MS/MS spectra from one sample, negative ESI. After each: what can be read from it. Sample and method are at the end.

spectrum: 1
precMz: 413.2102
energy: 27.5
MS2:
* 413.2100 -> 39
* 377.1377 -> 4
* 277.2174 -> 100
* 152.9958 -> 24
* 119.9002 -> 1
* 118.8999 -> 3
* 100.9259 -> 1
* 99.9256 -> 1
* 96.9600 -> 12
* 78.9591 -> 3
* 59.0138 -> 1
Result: Tentative formulas, best first: C21H34O6P-, score 0.65. Top candidate: [M-H]- of C21H35O6P. Under C21H34O6P-: main product ions: 277.2174 C18H29O2-, 152.9958 C3H6O5P-.

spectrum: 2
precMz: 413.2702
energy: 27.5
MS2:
* 413.2683 -> 8 <precursor>
* 279.2327 -> 1
* 277.2174 -> 100 <C18H29O2->
* 59.0137 -> 1
Result: C26H37O4-; most likely C26H38O4 as [M-H]-. No structure assigned. Estimated probability 0.82.

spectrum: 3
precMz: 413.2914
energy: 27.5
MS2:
* 281.2486 -> 4 <C18H33O2->
* 255.2331 -> 100 <C16H31O2->
* 59.0138 -> 49 <C2H3O2->
Result: Tentative composition C23H41O6-.

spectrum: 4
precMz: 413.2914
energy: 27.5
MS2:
* 413.2922 -> 15 <precursor>
* 306.7575 -> 1
* 295.2628 -> 1
* 281.2488 -> 100 <C18H33O2->
* 255.2328 -> 2
* 157.0506 -> 8 <C7H9O4->
Result: C23H41O6-; most likely C23H42O6 as [M-H]-. No structure assigned. Estimated probability 0.87.

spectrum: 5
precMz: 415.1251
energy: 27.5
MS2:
* 415.1249 -> 14 <precursor>
* 397.0768 -> 1
* 317.0880 -> 18 <C13H17O9- (C5H6O2 lost)>
* 265.0721 -> 1
* 235.9423 -> 1
* 221.0818 -> 1
* 207.9467 -> 11
* 193.0493 -> 1
* 155.0350 -> 100 <C7H7O4->
* 140.0116 -> 67 <C6H4O4-•>
* 139.0039 -> 3
* 123.0452 -> 4 <C7H7O2->
* 116.9285 -> 49
* 115.0398 -> 6 <C5H7O3->
* 99.9258 -> 3
* 89.0244 -> 2
* 85.0295 -> 1
* 59.0138 -> 5 <C2H3O2->
Result: Tentative composition C18H23O11-. Estimated probability 0.73.

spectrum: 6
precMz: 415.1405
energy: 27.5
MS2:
* 415.1409 -> 100 <precursor>
* 385.1288 -> 12 <C21H21O7- (CH2O lost)>
* 341.1393 -> 14 <C20H21O5- (C2H2O3 lost)>
* 326.1163 -> 27 <C19H18O5-•>
* 311.0930 -> 94 <C18H15O5->
* 296.0690 -> 61 <C17H12O5-•>
* 281.0783 -> 15
* 281.0493 -> 15
* 279.1982 -> 4
* 266.0588 -> 8
* 263.1657 -> 11
* 213.1134 -> 44 <C11H17O4->
* 169.1235 -> 72 <C10H17O2->
* 151.1127 -> 17 <C10H15O->
* 145.0658 -> 4 <C10H9O->
* 117.0346 -> 3
* 103.0039 -> 9 <C3H3O4->
* 59.0138 -> 15 <C2H3O2->
Result: Tentative composition C22H23O8-. Estimated probability 0.81.

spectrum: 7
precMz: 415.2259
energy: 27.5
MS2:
* 415.2261 -> 28 <precursor>
* 279.2331 -> 100 <C18H31O2->
* 152.9959 -> 15 <C3H6O5P->
* 78.9590 -> 1
Result: [M-H]- of C21H37O6P; a weak lead is CPA(18:2(9Z,12Z)/0:0), CCCCCC=CCC=CCCCCCCCC(=O)OCC1COP(=O)(O)O1 or something close to it. Estimated probability 0.69.
Chance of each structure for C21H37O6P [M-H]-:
- CPA(18:2(9Z,12Z)/0:0), CCCCCC=CCC=CCCCCCCCC(=O)OCC1COP(=O)(O)O1, p=0.69
- something else, p=0.31

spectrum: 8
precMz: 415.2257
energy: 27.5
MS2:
* 415.2255 -> 30 <precursor>
* 279.2331 -> 100 <C18H31O2->
* 152.9958 -> 18 <C3H6O5P->
Result: [M-H]- of C21H37O6P; a weak lead is CPA(18:2(9Z,12Z)/0:0), CCCCCC=CCC=CCCCCCCCC(=O)OCC1COP(=O)(O)O1 or something close to it. Estimated probability 0.69.
Chance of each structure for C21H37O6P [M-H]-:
- CPA(18:2(9Z,12Z)/0:0), CCCCCC=CCC=CCCCCCCCC(=O)OCC1COP(=O)(O)O1, p=0.69
- something else, p=0.31

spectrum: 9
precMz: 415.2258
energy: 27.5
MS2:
* 415.2257 -> 32 <precursor>
* 279.2332 -> 100 <C18H31O2->
* 152.9958 -> 17 <C3H6O5P->
Result: [M-H]- of C21H37O6P; a weak lead is CPA(18:2(9Z,12Z)/0:0), CCCCCC=CCC=CCCCCCCCC(=O)OCC1COP(=O)(O)O1 or something close to it. Estimated probability 0.69.
Chance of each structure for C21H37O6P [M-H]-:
- CPA(18:2(9Z,12Z)/0:0), CCCCCC=CCC=CCCCCCCCC(=O)OCC1COP(=O)(O)O1, p=0.69
- something else, p=0.31

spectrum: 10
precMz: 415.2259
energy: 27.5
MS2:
* 415.2262 -> 33 <precursor>
* 279.2331 -> 100 <C18H31O2->
* 152.9957 -> 16 <C3H6O5P->
Result: [M-H]- of C21H37O6P; a weak lead is CPA(18:2(9Z,12Z)/0:0), CCCCCC=CCC=CCCCCCCCC(=O)OCC1COP(=O)(O)O1 or something close to it. Estimated probability 0.69.
Chance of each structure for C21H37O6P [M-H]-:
- CPA(18:2(9Z,12Z)/0:0), CCCCCC=CCC=CCCCCCCCC(=O)OCC1COP(=O)(O)O1, p=0.69
- something else, p=0.31

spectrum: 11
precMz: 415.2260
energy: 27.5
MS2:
* 415.2259 -> 33 <precursor>
* 279.2331 -> 100 <C18H31O2->
* 152.9958 -> 18 <C3H6O5P->
* 78.9589 -> 2
Result: [M-H]- of C21H37O6P; a weak lead is CPA(18:2(9Z,12Z)/0:0), CCCCCC=CCC=CCCCCCCCC(=O)OCC1COP(=O)(O)O1 or something close to it. Estimated probability 0.69.
Chance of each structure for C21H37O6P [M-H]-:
- CPA(18:2(9Z,12Z)/0:0), CCCCCC=CCC=CCCCCCCCC(=O)OCC1COP(=O)(O)O1, p=0.69
- something else, p=0.31

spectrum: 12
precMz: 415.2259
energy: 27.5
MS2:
* 415.2264 -> 32 <precursor>
* 279.2331 -> 100 <C18H31O2->
* 152.9959 -> 18 <C3H6O5P->
* 78.9591 -> 1
Result: [M-H]- of C21H37O6P; a weak lead is CPA(18:2(9Z,12Z)/0:0), CCCCCC=CCC=CCCCCCCCC(=O)OCC1COP(=O)(O)O1 or something close to it. Estimated probability 0.69.
Chance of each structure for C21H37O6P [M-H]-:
- CPA(18:2(9Z,12Z)/0:0), CCCCCC=CCC=CCCCCCCCC(=O)OCC1COP(=O)(O)O1, p=0.69
- something else, p=0.31

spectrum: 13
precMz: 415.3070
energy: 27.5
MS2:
* 255.2338 -> 3
* 80.4166 -> 1
* 70.0411 -> 1
* 65.6867 -> 1
* 59.0138 -> 100 <C2H3O2->
* 58.3556 -> 1
* 52.3329 -> 1
Result: C23H43O6-; most likely C23H44O6 as [M-H]-. No structure assigned. Estimated probability 0.72.

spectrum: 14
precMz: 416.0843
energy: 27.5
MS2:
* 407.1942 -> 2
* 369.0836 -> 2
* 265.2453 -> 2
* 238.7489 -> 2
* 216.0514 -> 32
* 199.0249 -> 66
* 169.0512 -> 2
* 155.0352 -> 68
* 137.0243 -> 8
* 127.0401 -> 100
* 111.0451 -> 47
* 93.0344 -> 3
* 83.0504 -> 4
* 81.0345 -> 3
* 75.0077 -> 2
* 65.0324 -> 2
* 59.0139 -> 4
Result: Tentative formulas, best first: C16H18NO12-, score 0.64; C17H22NO7S2-, score 0.20. Top candidate: [M-H]- of C16H19NO12. Under C16H18NO12-: main product ions: 216.0514 C8H10NO6-, 199.0249 C8H7O6-, 155.0352 C7H7O4-, 137.0243 C7H5O3-, 127.0401 C6H7O3-, 111.0451 C6H7O2-, 83.0504 C5H7O-.

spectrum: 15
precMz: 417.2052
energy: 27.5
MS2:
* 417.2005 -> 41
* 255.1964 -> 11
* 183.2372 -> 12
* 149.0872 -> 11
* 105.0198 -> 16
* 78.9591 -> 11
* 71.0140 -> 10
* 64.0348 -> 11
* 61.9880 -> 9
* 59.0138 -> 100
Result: By mass alone: 105.0198 C3H5O4-, 71.0140 C3H3O2-, 59.0138 C2H3O2-.

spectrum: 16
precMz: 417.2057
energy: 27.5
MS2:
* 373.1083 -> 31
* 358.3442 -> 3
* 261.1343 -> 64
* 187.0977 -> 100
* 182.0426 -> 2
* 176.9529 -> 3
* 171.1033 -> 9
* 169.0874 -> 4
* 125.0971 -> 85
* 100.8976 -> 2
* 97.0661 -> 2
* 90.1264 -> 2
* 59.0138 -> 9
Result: Tentative formulas, best first: C20H34O7P-, score 0.55; C19H33N2O6S-, score 0.15. Top candidate: [M-H]- of C20H35O7P. Under C20H34O7P-: fragments: 187.0977 C9H15O4-, 171.1033 C9H15O3-, 169.0874 C9H13O3-, 125.0971 C8H13O-, 59.0138 C2H3O2-.

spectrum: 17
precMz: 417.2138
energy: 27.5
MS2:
* 417.2123 -> 100 <precursor>
* 261.1339 -> 4 <C12H21O6->
* 247.1181 -> 8 <C11H19O6->
* 187.0977 -> 54 <C9H15O4->
* 173.0818 -> 57 <C8H13O4->
* 125.0971 -> 62 <C8H13O->
* 111.0816 -> 53 <C7H11O->
* 105.0192 -> 11 <C3H5O4->
* 61.9883 -> 2
* 59.0137 -> 10 <C2H3O2->
Result: Tentative composition C20H33O9-.

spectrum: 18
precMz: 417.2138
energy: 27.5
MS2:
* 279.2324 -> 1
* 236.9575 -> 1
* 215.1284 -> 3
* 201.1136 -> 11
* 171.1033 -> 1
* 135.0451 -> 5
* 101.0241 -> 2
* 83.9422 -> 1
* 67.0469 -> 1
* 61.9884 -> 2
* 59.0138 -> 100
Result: Tentative formulas, best first: C20H33O9-, score 0.60; C21H29N4O5-, score 0.30; C21H37O4S2-, score 0.08. Under C20H33O9-: peaks explained: 201.1136 C10H17O4-, 135.0451 C8H7O2-, 59.0138 C2H3O2-.

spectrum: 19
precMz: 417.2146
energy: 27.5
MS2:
* 417.2134 -> 100 <precursor>
* 363.1281 -> 2
* 293.1830 -> 1
* 261.1345 -> 7 <C12H21O6->
* 247.1196 -> 9 <C11H19O6->
* 187.0977 -> 49 <C9H15O4->
* 173.0818 -> 58 <C8H13O4->
* 125.0972 -> 61 <C8H13O->
* 111.0815 -> 62 <C7H11O->
* 97.0660 -> 3 <C6H9O->
* 83.0501 -> 2
* 65.0578 -> 1
* 59.0138 -> 17 <C2H3O2->
* 57.9806 -> 1
Result: Tentative composition C20H33O9-.

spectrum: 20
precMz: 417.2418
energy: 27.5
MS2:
* 417.2434 -> 27 <precursor>
* 281.2489 -> 100 <C18H33O2->
* 152.9958 -> 17 <C3H6O5P->
Result: [M-H]- of C21H39O6P; a weak lead is CPA(18:1(9Z)/0:0), CCCCCCCCC=CCCCCCCCC(=O)OCC1COP(=O)(O)O1 or something close to it. Class: Glycerophospholipids. Estimated probability 0.66.
Chance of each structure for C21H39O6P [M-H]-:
- CPA(18:1(9Z)/0:0), CCCCCCCCC=CCCCCCCCC(=O)OCC1COP(=O)(O)O1, p=0.66
- something else, p=0.34

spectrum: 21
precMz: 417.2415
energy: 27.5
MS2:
* 381.2654 -> 75 <C22H37O5- (HCl lost)>
* 363.2544 -> 7 <C22H35O4- (H3ClO lost)>
* 295.1917 -> 100 <C17H27O4->
* 284.0430 -> 1
* 279.1964 -> 17 <C17H27O3->
* 277.1812 -> 71
* 163.0415 -> 1
* 59.0138 -> 3
Result: C22H38ClO5-; most likely C22H38O5 as [M+Cl]-. No structure assigned. Estimated probability 0.87.

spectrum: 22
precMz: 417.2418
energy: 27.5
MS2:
* 399.3103 -> 2
* 381.2647 -> 44 <C22H37O5- (HCl lost)>
* 364.3268 -> 2
* 339.0450 -> 2
* 199.1342 -> 100 <C11H19O3->
* 197.1182 -> 4
* 181.1236 -> 29 <C11H17O2->
* 179.1080 -> 4
* 165.9283 -> 2
* 165.1286 -> 4 <C11H17O->
* 153.1283 -> 4
* 122.1147 -> 2
* 115.9206 -> 2
* 70.9227 -> 1
* 59.0138 -> 3
Result: Tentative composition C22H38ClO5-. Estimated probability 0.57.

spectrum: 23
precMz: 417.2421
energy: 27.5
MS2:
* 381.2652 -> 87 <C22H37O5- (HCl lost)>
* 363.2537 -> 23 <C22H35O4- (H3ClO lost)>
* 337.7111 -> 3
* 318.8638 -> 2
* 295.1915 -> 100 <C17H27O4->
* 281.2406 -> 18
* 279.1963 -> 28 <C17H27O3->
* 277.1812 -> 67
* 144.8625 -> 3
* 98.0244 -> 4
* 59.0137 -> 5 <C2H3O2->
Result: C22H38ClO5-; most likely C22H38O5 as [M+Cl]-. No structure assigned. Estimated probability 0.87.

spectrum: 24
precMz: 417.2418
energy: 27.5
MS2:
* 417.2418 -> 31 <precursor>
* 281.2489 -> 100 <C18H33O2->
* 152.9959 -> 15 <C3H6O5P->
Result: [M-H]- of C21H39O6P; a weak lead is CPA(18:1(9Z)/0:0), CCCCCCCCC=CCCCCCCCC(=O)OCC1COP(=O)(O)O1 or something close to it. Class: Glycerophospholipids. Estimated probability 0.66.
Chance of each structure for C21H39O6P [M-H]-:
- CPA(18:1(9Z)/0:0), CCCCCCCCC=CCCCCCCCC(=O)OCC1COP(=O)(O)O1, p=0.66
- something else, p=0.34

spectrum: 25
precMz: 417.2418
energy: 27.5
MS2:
* 381.2651 -> 59 <C22H37O5- (HCl lost)>
* 363.2564 -> 2
* 320.7346 -> 1
* 311.2070 -> 2
* 277.2157 -> 2
* 200.1700 -> 2
* 199.1342 -> 100 <C11H19O3->
* 195.1033 -> 2
* 181.1235 -> 32 <C11H17O2->
* 179.1073 -> 4
* 167.8315 -> 2
* 165.9893 -> 2
* 100.0226 -> 2
* 100.0163 -> 1
* 59.0137 -> 7 <C2H3O2->
Result: Tentative composition C22H38ClO5-. Estimated probability 0.57.

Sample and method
Study organism: Coptis chinensis
Mass spectrometer: Q Exactive
Data set: Reference metabolome of Coptis chinensis, several tissues, redundant spectra removed
